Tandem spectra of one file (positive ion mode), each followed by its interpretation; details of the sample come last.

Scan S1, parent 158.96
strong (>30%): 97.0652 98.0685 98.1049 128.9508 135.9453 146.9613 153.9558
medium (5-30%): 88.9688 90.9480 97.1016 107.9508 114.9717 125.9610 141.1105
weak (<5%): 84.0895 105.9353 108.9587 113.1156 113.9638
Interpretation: Likely inorganic or metal-containing ion. Retention time: 2.7 min.

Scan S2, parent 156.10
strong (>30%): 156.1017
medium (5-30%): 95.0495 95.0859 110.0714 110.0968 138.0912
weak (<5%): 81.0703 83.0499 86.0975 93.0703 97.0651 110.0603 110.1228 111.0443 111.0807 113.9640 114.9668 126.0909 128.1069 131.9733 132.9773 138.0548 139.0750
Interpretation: By mass alone: 128.1069 C7H14NO+, 110.0603 C6H8NO+. Retention time: 2.6 min.

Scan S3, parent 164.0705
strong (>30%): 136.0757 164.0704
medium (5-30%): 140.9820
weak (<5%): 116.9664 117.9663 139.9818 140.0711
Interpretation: By mass alone: 136.0757 C8H10NO+. Retention time: 2.6 min.

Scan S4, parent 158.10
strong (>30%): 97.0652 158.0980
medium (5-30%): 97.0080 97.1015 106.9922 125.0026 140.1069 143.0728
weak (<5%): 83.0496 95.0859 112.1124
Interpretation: By mass alone: 97.1015 C7H13+. Retention time: 2.7 min.

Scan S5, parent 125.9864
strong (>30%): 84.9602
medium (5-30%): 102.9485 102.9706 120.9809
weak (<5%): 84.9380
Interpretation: Likely calcium adduct ion: CaC3H4NO2+. Retention time: 2.6 min.

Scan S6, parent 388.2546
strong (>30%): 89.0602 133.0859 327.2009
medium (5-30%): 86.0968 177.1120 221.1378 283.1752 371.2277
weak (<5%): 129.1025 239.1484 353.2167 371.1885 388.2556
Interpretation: By mass alone: 133.0859 C6H13O3+, 89.0602 C4H9O2+, 86.0968 C5H12N+. Retention time: 2.7 min.

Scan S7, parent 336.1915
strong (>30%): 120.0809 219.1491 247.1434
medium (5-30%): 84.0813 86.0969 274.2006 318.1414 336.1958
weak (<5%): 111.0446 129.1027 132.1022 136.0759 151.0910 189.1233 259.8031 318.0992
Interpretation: By mass alone: 120.0809 C8H10N+, 86.0969 C5H12N+, 84.0813 C5H10N+. Retention time: 2.6 min.

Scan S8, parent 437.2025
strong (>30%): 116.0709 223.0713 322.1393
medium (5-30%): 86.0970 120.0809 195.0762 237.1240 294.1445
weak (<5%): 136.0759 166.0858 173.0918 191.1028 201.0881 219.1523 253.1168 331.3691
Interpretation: By mass alone: 120.0809 C8H10N+, 116.0709 C5H10NO2+, 86.0970 C5H12N+. Retention time: 2.7 min.

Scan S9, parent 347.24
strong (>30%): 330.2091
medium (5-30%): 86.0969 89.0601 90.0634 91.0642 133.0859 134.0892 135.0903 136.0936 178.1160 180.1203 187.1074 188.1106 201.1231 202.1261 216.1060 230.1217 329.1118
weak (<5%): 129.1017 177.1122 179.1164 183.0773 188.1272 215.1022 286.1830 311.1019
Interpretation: By mass alone: 133.0859 C6H13O3+, 89.0601 C4H9O2+, 86.0969 C5H12N+. Retention time: 2.7 min.

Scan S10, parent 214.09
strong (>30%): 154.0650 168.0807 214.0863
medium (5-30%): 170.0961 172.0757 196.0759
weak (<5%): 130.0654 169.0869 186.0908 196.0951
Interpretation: Likely calcium adduct ion: CaC12H16N+. Retention time: 2.7 min.

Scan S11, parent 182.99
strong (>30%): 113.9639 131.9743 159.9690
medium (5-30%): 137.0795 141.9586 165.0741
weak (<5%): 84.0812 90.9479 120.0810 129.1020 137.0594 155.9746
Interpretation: Likely inorganic or metal-containing ion. Retention time: 2.6 min.

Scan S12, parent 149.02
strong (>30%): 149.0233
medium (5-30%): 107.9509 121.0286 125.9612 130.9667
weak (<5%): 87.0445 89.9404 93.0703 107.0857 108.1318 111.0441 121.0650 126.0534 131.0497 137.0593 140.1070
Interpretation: Likely inorganic or metal-containing ion. Retention time: 2.7 min.

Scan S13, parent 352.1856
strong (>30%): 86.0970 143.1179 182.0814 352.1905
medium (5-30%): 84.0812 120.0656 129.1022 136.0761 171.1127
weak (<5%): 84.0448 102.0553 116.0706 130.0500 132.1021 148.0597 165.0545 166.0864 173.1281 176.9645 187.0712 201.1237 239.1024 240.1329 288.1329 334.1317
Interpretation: By mass alone: 143.1179 C7H15N2O+, 136.0761 C8H10NO+, 129.1022 C6H13N2O+, 120.0656 C4H10NO3+, 86.0970 C5H12N+, 84.0812 C5H10N+. Retention time: 2.7 min.

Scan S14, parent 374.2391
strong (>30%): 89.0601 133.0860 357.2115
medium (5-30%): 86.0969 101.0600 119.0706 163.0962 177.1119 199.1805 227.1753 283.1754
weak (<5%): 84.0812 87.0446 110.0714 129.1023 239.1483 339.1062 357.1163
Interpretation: By mass alone: 133.0860 C6H13O3+, 119.0706 C5H11O3+, 101.0600 C5H9O2+, 89.0601 C4H9O2+, 86.0969 C5H12N+. Retention time: 2.6 min.

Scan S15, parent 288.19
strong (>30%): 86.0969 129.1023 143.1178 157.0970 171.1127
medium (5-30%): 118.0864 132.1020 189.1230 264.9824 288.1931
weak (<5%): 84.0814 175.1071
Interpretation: By mass alone: 143.1178 C7H15N2O+, 132.1020 C6H14NO2+, 129.1023 C6H13N2O+, 118.0864 C5H12NO2+, 86.0969 C5H12N+. Retention time: 2.7 min.

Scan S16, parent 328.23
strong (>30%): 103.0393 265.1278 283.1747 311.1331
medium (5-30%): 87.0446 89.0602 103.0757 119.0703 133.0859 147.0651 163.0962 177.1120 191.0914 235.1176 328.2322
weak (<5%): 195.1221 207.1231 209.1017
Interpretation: By mass alone: 119.0703 C5H11O3+, 103.0757 C5H11O2+, 103.0393 C4H7O3+, 89.0602 C4H9O2+, 87.0446 C4H7O2+. Retention time: 2.6 min.

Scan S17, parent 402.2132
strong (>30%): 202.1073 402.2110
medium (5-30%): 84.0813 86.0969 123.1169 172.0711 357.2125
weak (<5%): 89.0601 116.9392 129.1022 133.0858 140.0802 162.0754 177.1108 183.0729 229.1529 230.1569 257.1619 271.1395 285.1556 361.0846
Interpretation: By mass alone: 172.0711 C6H10N3O3+, 129.1022 C6H13N2O+, 123.1169 C9H15+, 89.0601 C4H9O2+, 86.0969 C5H12N+, 84.0813 C5H10N+. Retention time: 2.7 min.

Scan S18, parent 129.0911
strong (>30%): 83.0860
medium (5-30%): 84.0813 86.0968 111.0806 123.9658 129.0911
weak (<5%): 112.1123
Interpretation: By mass alone: 111.0806 C7H11O+, 84.0813 C5H10N+, 83.0860 C6H11+. Retention time: 2.6 min.

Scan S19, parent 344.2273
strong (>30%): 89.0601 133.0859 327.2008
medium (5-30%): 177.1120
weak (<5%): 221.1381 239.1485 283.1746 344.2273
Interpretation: By mass alone: 133.0859 C6H13O3+, 89.0601 C4H9O2+. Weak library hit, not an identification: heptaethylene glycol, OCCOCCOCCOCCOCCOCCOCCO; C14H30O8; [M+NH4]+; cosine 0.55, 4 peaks. Retention time: 2.7 min.

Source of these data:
Sample origin: Homo sapiens
Mass spectrometer: Q Exactive
Method: Q Exactive
Material: feces
Title: AMG SeedGrant
Accession: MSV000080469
